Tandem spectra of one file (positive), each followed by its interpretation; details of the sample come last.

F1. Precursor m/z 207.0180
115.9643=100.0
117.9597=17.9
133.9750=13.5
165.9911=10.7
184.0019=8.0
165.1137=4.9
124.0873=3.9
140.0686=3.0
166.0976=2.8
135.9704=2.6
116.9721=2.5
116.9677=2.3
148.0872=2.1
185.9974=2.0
Likely inorganic or metal-containing ion. tR 497 s.

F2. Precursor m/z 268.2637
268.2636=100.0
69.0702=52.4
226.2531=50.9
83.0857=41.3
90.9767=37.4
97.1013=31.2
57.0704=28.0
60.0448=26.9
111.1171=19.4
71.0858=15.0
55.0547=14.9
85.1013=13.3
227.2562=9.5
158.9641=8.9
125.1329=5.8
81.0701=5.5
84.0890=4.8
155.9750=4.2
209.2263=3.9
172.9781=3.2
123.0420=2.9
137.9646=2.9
Best ion formula, uncertain: C17H34NO+. tR 498 s.
Peak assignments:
- 55.0547 C4H7+
- 57.0704 C4H9+
- 60.0448 C2H6NO+
- 69.0702 C5H9+
- 71.0858 C5H11+
- 81.0701 C6H9+
- 83.0857 C6H11+
- 85.1013 C6H13+
- 97.1013 C7H13+
- 111.1171 C8H15+
- 125.1329 C9H17+
- 209.2263 C15H29+
- 226.2531 C15H32N+
- 268.2636 precursor

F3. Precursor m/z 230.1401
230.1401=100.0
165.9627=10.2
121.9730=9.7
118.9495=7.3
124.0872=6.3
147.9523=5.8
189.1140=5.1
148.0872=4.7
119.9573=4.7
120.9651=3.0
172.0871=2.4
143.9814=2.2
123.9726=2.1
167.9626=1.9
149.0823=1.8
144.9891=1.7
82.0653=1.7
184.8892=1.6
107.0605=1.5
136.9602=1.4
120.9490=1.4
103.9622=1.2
Best ion formula, uncertain: C12H16N5+. This scan alone may not settle the call. tR 499 s.

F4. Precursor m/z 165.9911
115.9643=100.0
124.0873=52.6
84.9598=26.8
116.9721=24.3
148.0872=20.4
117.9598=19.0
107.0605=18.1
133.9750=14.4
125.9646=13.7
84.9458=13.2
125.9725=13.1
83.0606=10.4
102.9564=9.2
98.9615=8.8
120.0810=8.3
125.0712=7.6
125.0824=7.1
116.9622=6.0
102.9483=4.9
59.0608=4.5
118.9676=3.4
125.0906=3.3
Likely inorganic or metal-containing ion. This scan alone may not settle the call. tR 499 s.

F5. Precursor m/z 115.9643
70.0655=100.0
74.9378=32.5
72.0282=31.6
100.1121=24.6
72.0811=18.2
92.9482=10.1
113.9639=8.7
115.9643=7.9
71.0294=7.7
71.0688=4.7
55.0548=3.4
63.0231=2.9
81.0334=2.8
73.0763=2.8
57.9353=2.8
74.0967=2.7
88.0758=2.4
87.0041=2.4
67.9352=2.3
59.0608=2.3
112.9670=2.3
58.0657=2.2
No formula scored well. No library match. tR 500 s.

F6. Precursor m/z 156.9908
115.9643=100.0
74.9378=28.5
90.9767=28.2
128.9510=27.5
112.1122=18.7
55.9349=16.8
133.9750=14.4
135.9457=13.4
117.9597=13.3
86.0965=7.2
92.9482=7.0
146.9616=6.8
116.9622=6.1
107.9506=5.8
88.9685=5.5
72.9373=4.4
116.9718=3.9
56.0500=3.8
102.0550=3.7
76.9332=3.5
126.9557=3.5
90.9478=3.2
Likely inorganic or metal-containing ion. tR 500 s.

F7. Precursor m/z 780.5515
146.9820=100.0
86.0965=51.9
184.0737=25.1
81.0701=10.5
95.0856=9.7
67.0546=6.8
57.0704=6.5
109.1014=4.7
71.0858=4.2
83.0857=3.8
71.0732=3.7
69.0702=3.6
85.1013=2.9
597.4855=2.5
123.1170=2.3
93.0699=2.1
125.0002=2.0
Best ion formula, uncertain: C44H79NO8P+. Much of the strong signal is not assigned to this ion. tR 500 s.

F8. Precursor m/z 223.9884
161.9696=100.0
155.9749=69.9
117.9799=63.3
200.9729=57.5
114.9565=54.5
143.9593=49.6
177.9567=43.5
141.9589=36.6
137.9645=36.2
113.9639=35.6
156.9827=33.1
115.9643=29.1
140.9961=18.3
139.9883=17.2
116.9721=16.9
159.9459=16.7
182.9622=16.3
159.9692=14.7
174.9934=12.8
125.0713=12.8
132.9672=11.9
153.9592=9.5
Likely inorganic or metal-containing ion. tR 500 s.

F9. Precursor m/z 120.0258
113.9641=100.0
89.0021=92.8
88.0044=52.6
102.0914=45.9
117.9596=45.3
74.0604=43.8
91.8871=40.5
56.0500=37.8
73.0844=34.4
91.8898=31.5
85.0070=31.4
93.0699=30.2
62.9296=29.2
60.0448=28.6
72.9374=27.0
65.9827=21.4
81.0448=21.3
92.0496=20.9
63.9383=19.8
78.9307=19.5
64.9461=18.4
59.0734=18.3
No formula scored well. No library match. tR 501 s.

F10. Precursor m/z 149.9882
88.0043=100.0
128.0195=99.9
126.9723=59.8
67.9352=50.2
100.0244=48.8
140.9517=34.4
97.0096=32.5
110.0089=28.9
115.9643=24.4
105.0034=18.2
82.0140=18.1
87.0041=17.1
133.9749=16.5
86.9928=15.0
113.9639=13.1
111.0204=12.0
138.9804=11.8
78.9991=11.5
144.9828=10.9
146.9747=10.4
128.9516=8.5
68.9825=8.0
Likely inorganic or metal-containing ion. This scan alone may not settle the call. tR 502 s.

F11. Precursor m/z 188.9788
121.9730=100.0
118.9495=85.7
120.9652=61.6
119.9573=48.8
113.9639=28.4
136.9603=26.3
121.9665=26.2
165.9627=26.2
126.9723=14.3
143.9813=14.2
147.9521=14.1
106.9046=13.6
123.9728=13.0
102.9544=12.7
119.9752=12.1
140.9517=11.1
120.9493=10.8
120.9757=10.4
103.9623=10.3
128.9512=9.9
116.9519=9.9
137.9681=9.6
Likely inorganic or metal-containing ion. tR 502 s.

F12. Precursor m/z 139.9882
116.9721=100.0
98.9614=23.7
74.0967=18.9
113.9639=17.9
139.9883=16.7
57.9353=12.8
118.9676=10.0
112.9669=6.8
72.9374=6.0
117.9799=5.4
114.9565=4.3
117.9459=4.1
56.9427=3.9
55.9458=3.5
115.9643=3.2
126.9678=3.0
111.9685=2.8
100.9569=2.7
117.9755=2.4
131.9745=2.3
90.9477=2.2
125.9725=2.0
Likely inorganic or metal-containing ion. tR 502 s.

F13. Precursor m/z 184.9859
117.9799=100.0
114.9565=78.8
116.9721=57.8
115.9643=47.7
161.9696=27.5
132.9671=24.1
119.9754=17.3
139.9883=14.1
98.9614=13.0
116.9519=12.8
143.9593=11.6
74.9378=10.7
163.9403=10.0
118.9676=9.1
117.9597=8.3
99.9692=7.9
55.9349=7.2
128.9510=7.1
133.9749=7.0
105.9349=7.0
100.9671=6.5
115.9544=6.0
Likely inorganic or metal-containing ion. tR 502 s.

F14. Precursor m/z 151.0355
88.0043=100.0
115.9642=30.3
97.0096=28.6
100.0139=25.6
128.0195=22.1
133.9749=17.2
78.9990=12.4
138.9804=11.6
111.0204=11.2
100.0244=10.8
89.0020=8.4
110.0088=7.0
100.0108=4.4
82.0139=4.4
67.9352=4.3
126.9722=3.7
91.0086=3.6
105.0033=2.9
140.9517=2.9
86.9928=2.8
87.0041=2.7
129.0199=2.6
Probably not a sample metabolite as such: magnesium adduct ion, MgC5H7N2O2+. This scan alone may not settle the call. tR 502 s.

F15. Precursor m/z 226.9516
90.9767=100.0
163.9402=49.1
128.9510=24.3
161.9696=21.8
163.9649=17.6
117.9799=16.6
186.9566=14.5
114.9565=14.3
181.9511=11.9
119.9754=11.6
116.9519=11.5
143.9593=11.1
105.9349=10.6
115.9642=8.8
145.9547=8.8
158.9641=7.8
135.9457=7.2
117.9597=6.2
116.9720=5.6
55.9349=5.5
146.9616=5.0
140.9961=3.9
Likely inorganic or metal-containing ion. tR 503 s.

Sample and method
Species: Homo sapiens
Acquired on: Q Exactive
Study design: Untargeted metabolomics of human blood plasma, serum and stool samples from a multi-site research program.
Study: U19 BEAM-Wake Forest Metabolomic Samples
Keywords: Serum, Plasma, Fecal
Accession: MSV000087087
